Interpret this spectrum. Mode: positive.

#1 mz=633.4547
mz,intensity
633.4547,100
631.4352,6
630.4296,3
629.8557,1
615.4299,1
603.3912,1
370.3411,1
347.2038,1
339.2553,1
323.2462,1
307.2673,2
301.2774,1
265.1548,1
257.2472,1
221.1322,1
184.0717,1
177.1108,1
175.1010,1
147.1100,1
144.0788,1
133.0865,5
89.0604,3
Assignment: Ion formula probably C32H66NaO10+. It comes off at 6.6 min.
